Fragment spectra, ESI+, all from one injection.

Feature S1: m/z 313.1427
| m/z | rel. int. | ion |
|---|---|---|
| 91.0540 | 51 | C7H7+ |
| 149.0224 | 100 | C8H5O3+ loss of C11H16O |
| 205.0845 | 19 | C12H13O3+ loss of C7H8O |
| 212.0965 | 5 |  |
Likely Benzyl butyl phthalate, CCCCOC(=O)c1ccccc1C(=O)OCc1ccccc1 or a close isomer (C19H20O4, [M+H]+). (p = 0.81). Retention 1085 s.
Possible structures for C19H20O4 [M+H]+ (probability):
  Benzyl butyl phthalate, CCCCOC(=O)c1ccccc1C(=O)OCc1ccccc1 (0.45)
  not listed (0.55)

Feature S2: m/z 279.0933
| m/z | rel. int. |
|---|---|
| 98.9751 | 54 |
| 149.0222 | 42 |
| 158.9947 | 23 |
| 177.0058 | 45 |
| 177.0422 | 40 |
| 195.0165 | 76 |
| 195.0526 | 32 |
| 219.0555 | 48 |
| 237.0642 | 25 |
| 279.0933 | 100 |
Probably not a sample metabolite as such: calcium adduct ion, CaC10H23O4S+. (p = 0.68). Retention 1082 s.

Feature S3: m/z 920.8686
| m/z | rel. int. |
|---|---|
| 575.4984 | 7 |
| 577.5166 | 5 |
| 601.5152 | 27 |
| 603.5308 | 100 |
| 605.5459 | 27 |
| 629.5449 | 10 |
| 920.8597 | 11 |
Best ion formula, uncertain: C58H114NO6+. Some main peaks are unassigned, so the spectrum may be mixed. Retention 641 s.

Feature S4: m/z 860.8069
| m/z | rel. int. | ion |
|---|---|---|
| 551.5014 | 41 | C35H67O4+ |
| 561.5200 | 32 | C37H69O3+ |
| 563.5381 | 60 | C37H71O3+ |
| 565.5515 | 52 | C37H73O3+ |
| 579.5325 | 68 | C37H71O4+ |
| 587.5361 | 29 | C39H71O3+ |
| 589.5509 | 13 | C39H73O3+ |
| 843.7787 | 25 | C55H103O5+ loss of NH3 |
| 852.7997 | 92 |  |
| 860.8042 | 100 | precursor |
Ion formula C55H106NO5+; adduct and structure open. This scan alone may not settle the call. (p = 0.90). Retention 653 s.

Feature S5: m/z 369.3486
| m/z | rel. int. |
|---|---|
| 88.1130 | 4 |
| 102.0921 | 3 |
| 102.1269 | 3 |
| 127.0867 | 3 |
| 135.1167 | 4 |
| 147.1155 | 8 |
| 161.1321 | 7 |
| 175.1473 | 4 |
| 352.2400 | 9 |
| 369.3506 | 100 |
By mass alone: 161.1321 C12H17+, 135.1167 C10H15+, 102.1269 C6H16N+, 102.0921 C5H12NO+, 88.1130 C5H14N+. Formula: undetermined. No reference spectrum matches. Retention 743 s.

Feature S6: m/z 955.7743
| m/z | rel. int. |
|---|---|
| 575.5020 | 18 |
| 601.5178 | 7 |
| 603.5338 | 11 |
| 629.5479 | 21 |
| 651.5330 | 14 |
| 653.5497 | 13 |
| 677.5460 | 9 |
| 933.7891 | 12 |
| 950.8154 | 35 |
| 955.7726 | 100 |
Best ion formula, uncertain: C61H104NaO6+. (p = 0.73). Retention 628 s.

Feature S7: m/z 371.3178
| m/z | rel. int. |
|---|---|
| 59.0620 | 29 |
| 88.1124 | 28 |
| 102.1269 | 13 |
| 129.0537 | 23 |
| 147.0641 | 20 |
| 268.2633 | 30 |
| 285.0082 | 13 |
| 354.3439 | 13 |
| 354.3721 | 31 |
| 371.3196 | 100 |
By mass alone: 102.1269 C6H16N+, 88.1124 C5H14N+. Formula: undetermined. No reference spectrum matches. Retention 833 s.

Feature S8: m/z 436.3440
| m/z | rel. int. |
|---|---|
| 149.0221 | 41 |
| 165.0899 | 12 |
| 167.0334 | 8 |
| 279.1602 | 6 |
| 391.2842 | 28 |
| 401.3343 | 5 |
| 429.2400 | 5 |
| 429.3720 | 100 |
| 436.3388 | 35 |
Best ion formula, uncertain: C26H46NO4+. Retention 691 s.

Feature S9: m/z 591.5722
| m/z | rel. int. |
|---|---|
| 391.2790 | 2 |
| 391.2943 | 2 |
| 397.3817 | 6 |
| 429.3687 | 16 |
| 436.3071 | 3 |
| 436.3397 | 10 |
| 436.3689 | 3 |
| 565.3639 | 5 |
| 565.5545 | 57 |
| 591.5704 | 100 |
Candidate ion formulas, none certain: C39H75O3+ 0.38. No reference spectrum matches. Retention 678 s.

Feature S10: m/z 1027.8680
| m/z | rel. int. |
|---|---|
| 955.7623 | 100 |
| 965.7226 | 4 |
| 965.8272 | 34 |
Best ion formula, uncertain: C66H116NaO6+. Retention 628 s.

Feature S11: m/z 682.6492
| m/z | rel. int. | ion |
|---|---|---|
| 369.3511 | 4 | C27H45+ |
| 383.3668 | 100 | C28H47+ |
| 557.1619 | 15 |  |
| 616.1754 | 78 |  |
| 665.4630 | 5 |  |
| 676.2333 | 8 |  |
| 682.6490 | 19 | precursor |
Likely SE 28:1/18:1, CCCCCCCCC=CCCCCCCCC(=O)OC1CCC2(C)C(=CCC3C2CCC2(C)C(C(C)CCC(C)C(C)C)CCC32)C1 or a close isomer (C46H80O2, [M+NH4]+). (p = 0.78). Retention 674 s.
Possible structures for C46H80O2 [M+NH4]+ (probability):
  SE 28:1/18:1, CCCCCCCCC=CCCCCCCCC(=O)OC1CCC2(C)C(=CCC3C2CCC2(C)C(C(C)CCC(C)C(C)C)CCC32)C1 (0.26)
  CCCCCCCCC=CCCCCCCCC(=O)OC1CCC2(C)C(=CCC3C2CCC2(C)C(C(C)CCCC(C)CC)CCC32)C1 (0.04)
  not listed (0.70)

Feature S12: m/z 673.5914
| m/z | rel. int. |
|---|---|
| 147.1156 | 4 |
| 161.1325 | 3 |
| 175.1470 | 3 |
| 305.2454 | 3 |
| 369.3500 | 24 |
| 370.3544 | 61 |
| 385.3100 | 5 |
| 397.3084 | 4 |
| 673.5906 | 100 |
Best ion formula, uncertain: C47H77O2+. Retention 639 s.

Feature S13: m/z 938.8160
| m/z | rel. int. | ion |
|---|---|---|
| 578.5201 | 14 |  |
| 591.5312 | 12 | C38H71O4+ |
| 603.5317 | 10 | C39H71O4+ |
| 604.5362 | 19 |  |
| 617.5483 | 15 | C40H73O4+ |
| 627.5319 | 12 | C41H71O4+ |
| 628.5363 | 23 |  |
| 654.5499 | 15 | C42H72NO4+ |
| 927.8171 | 13 |  |
| 938.8172 | 100 | precursor |
Best ion formula, uncertain: C60H108NO6+. (p = 0.85). Retention 635 s.

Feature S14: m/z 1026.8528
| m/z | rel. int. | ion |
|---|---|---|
| 617.5535 | 2 |  |
| 651.5344 | 5 | C43H71O4+ |
| 679.5651 | 15 | C45H75O4+ |
| 856.7522 | 2 | C58H98NO3+ loss of C9H14O3 |
| 924.8060 | 4 | C59H106NO6+ loss of C8H6 |
| 938.8141 | 15 |  |
| 941.7277 | 3 |  |
| 941.8260 | 49 | C64H109O4+ loss of C3H3NO2 |
| 1009.8135 | 6 |  |
| 1026.8458 | 100 | precursor |
Best ion formula, uncertain: C67H112NO6+. Class: Glycerolipids. (p = 0.76). Retention 636 s.

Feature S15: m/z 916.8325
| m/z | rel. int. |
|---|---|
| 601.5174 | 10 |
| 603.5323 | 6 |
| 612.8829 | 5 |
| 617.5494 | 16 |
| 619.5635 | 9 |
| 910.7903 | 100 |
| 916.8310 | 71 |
Ion formula C58H110NO6+; adduct and structure open. This scan alone may not settle the call. Some main peaks are unassigned, so the spectrum may be mixed. Retention 651 s.

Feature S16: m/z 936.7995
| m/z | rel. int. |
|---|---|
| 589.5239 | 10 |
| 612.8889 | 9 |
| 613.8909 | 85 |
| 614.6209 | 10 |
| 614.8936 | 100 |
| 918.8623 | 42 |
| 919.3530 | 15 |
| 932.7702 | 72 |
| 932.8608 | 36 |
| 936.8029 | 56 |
Best ion formula, uncertain: C60H106NO6+. This scan alone may not settle the call. Some main peaks are unassigned, so the spectrum may be mixed. Retention 628 s.

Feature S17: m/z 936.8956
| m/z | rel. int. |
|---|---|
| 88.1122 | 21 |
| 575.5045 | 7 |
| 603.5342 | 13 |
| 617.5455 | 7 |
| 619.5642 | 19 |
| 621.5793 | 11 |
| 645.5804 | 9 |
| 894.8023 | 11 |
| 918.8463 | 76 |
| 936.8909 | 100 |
Ion formula C59H118NO6+; adduct and structure open. Retention 661 s.

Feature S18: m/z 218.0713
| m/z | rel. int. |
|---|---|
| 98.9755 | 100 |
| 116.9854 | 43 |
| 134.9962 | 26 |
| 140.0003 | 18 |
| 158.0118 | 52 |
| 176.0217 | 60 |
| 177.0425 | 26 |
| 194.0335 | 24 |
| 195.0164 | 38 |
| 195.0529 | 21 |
Probably not a sample metabolite as such: calcium adduct ion, CaC7H16NO4+. (p = 0.69). Retention 1066 s.

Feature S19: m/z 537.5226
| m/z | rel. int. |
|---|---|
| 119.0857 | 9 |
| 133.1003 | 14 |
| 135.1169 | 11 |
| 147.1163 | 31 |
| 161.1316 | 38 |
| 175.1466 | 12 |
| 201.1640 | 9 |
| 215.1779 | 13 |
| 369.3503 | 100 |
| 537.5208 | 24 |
By mass alone: 147.1163 C11H15+, 135.1169 C10H15+, 119.0857 C9H11+. Candidate ion formulas, none certain: C35H69O3+ 0.23. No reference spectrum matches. Retention 659 s.

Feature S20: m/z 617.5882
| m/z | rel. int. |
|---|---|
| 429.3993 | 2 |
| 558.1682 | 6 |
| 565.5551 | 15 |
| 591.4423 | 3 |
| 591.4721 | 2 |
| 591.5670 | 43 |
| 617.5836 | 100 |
Candidate ion formulas, none certain: C41H77O3+ 0.61. The first would be C41H76O3 as [M+H]+. Assuming C41H77O3+: fragment formulas: 591.5670 C39H75O3+, 565.5551 C37H73O3+. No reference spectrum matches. Retention 678 s.

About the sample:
Species: Mus musculus
Time: 10 months
Material: plasma
Treatment: maternal Mediterranean diet plus BPA
Data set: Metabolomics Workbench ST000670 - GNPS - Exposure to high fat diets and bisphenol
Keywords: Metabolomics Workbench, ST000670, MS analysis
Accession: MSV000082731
